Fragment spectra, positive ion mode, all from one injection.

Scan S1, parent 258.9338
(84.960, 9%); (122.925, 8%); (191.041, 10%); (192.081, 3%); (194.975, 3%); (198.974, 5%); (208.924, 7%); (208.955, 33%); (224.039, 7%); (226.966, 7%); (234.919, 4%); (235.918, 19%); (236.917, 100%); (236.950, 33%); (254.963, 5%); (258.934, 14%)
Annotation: Likely inorganic or metal-containing ion. (p = 0.80). Elutes at 0.6 min.

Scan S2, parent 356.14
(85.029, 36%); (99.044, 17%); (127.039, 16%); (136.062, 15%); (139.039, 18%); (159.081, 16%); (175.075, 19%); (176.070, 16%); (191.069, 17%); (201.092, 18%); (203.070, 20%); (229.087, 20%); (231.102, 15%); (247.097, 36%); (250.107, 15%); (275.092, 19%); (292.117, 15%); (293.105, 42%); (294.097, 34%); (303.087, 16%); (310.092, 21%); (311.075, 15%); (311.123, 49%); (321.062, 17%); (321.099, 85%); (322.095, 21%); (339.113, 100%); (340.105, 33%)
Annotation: Low-mass fragments fit 85.029 C4H5O2+. Elutes at 0.7 min.

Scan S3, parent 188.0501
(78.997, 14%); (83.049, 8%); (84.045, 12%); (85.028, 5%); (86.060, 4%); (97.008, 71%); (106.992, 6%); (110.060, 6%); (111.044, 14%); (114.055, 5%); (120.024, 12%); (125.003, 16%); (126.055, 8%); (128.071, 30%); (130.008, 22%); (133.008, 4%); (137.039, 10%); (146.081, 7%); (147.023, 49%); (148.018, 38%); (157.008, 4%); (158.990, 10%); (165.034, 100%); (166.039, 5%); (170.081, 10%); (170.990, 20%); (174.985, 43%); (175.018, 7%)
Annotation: Low-mass fragments fit 114.055 C5H8NO2+, 84.045 C4H6NO+. Elutes at 0.7 min.

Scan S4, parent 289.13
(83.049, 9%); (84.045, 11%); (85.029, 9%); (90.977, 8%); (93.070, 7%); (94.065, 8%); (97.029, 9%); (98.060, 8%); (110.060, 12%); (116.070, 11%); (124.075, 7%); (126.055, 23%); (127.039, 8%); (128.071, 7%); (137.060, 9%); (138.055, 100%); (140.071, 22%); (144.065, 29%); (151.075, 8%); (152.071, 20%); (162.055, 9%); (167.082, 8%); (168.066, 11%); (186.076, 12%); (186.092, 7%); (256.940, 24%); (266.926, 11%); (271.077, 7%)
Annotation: Low-mass fragments fit 144.065 C6H10NO3+, 116.070 C5H10NO2+, 94.065 C6H8N+, 93.070 C7H9+, 85.029 C4H5O2+, 84.045 C4H6NO+. Elutes at 1.2 min.

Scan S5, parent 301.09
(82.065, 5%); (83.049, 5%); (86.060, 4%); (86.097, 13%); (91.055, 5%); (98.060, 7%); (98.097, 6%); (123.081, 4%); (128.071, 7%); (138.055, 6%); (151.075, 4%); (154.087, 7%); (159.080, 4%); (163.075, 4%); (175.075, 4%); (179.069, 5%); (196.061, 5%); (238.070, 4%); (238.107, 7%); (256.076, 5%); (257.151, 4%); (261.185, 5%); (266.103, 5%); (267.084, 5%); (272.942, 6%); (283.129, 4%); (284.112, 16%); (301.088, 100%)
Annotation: Low-mass fragments fit 98.097 C6H12N+, 91.055 C7H7+, 86.097 C5H12N+, 86.060 C4H8NO+, 82.065 C5H8N+. Elutes at 1.5 min.

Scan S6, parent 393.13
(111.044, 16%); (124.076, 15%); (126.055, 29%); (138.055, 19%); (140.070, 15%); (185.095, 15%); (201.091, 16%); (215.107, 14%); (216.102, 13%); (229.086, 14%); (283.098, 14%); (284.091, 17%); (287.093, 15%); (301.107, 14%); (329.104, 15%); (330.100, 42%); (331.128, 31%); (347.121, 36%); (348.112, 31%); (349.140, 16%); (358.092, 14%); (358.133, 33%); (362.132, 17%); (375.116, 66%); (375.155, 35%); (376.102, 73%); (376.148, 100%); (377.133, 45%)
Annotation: Not annotated. Elutes at 2.3 min.

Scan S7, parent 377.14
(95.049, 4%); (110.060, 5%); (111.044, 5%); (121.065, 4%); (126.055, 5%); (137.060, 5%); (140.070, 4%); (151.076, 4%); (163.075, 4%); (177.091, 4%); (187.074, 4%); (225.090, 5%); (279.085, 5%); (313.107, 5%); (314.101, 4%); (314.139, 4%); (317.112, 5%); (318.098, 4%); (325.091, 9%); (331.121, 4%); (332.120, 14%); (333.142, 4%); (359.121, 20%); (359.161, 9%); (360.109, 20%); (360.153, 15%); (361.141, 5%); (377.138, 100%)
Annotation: Not annotated. Elutes at 2.3 min.

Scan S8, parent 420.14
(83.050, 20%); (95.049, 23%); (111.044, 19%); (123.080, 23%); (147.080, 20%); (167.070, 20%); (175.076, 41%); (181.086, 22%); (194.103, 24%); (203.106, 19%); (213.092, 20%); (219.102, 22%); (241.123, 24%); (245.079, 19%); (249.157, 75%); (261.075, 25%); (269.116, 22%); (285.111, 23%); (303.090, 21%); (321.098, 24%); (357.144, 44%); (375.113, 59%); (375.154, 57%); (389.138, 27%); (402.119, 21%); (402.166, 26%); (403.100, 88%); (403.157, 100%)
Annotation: No confident match or formula. Elutes at 2.8 min.

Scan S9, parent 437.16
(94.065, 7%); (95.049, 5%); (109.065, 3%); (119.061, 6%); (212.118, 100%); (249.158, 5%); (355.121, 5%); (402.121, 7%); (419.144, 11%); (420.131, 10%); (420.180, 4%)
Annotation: Low-mass fragments fit 94.065 C6H8N+. Elutes at 2.8 min.

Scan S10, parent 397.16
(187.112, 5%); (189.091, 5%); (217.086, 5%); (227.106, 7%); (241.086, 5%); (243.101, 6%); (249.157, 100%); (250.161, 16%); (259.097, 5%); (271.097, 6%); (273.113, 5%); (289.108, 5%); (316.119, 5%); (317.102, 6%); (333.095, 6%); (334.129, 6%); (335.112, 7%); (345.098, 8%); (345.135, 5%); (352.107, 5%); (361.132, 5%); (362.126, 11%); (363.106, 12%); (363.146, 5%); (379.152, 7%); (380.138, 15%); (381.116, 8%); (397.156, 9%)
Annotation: Unassigned. Elutes at 2.9 min.

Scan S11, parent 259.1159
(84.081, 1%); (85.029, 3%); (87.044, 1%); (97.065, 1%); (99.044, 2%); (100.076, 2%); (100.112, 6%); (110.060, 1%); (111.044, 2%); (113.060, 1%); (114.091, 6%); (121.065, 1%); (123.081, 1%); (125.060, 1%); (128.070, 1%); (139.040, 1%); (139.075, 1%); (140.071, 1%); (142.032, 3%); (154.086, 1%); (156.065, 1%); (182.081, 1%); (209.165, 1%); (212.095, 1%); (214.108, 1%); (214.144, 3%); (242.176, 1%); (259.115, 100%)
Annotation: Low-mass fragments fit 100.112 C6H14N+, 87.044 C4H7O2+, 85.029 C4H5O2+, 84.081 C5H10N+. Elutes at 3.0 min.

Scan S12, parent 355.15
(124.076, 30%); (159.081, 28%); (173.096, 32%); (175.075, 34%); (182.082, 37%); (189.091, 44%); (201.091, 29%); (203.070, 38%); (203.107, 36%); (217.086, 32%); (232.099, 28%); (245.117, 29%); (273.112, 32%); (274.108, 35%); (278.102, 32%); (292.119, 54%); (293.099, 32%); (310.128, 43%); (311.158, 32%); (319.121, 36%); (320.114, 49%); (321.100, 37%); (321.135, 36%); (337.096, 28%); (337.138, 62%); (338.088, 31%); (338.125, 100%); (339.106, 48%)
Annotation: No annotation. Elutes at 3.0 min.

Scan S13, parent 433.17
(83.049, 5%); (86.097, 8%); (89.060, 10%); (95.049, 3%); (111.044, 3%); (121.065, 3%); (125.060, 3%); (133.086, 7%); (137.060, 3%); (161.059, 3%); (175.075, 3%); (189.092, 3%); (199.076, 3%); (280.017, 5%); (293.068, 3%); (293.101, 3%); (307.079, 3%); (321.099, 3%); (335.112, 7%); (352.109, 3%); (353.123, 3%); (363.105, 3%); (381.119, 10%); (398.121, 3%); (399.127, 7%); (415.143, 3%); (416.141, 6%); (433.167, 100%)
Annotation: Low-mass fragments fit 89.060 C4H9O2+, 86.097 C5H12N+. Elutes at 3.1 min.

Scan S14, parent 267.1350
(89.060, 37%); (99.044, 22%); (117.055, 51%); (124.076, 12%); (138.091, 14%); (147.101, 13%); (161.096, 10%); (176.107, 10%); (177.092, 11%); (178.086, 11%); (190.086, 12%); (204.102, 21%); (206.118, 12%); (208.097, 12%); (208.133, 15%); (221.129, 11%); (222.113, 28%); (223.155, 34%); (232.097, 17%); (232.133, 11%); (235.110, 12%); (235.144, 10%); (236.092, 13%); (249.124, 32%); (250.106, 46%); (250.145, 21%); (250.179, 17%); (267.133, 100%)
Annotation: Low-mass fragments fit 117.055 C5H9O3+, 89.060 C4H9O2+. Elutes at 3.2 min.

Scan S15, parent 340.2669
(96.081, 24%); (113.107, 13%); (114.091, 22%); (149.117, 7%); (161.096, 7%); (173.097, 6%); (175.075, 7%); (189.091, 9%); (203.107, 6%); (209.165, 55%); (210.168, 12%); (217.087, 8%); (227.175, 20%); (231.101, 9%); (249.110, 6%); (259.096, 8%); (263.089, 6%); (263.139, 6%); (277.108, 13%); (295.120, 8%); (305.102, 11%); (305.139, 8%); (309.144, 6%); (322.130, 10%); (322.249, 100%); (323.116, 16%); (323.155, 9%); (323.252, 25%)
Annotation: Low-mass fragments fit 149.117 C7H17O3+, 113.107 C6H13N2+, 96.081 C6H10N+. Elutes at 3.6 min.

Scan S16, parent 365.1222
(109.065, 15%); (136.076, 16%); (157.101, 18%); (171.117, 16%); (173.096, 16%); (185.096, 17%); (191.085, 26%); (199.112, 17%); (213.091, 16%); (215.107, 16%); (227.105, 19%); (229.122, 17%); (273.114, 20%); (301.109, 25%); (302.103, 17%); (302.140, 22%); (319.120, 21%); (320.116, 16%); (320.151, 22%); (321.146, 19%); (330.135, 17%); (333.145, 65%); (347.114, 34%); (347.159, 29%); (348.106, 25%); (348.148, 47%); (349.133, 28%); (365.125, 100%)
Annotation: Low-mass fragments fit 171.117 C13H15+, 157.101 C12H13+. Elutes at 3.8 min.

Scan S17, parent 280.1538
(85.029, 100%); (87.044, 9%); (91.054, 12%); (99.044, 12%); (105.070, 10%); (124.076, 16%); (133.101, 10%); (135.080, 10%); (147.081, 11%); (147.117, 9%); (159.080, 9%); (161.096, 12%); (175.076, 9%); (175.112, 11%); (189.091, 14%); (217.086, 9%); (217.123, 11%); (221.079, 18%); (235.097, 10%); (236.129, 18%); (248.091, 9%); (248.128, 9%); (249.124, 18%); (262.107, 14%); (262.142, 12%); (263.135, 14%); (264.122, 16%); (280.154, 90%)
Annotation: Low-mass fragments fit 147.117 C11H15+, 133.101 C10H13+, 105.070 C8H9+, 91.054 C7H7+, 87.044 C4H7O2+, 85.029 C4H5O2+. Elutes at 3.8 min.

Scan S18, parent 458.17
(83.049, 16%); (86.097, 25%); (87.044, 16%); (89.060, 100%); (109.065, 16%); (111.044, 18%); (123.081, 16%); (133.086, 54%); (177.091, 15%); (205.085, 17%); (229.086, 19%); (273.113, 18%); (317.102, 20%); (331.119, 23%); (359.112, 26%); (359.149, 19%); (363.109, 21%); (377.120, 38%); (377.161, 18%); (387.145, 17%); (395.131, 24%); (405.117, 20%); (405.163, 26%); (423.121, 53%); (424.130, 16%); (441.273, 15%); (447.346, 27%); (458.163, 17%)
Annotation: Low-mass fragments fit 89.060 C4H9O2+, 87.044 C4H7O2+, 86.097 C5H12N+. Elutes at 4.0 min.

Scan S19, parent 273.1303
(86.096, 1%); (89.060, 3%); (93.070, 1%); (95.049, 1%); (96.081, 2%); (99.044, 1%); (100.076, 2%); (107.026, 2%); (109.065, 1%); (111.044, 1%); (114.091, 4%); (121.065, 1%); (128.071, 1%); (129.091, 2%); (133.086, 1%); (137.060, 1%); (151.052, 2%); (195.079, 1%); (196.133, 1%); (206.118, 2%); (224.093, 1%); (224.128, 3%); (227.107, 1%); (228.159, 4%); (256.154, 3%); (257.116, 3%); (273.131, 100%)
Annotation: Low-mass fragments fit 96.081 C6H10N+, 93.070 C7H9+, 89.060 C4H9O2+, 86.096 C5H12N+. Elutes at 4.1 min.

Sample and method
Source given for the study: environmental samples
Instrument: Q Exactive
Preparation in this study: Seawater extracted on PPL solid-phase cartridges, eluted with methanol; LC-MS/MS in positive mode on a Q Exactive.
Extract: PPL solid-phase extraction
Method: positive mode
Material: seawater dissolved organic matter
Title: Marine DOM Hawaii K-Bay Survey
Tags: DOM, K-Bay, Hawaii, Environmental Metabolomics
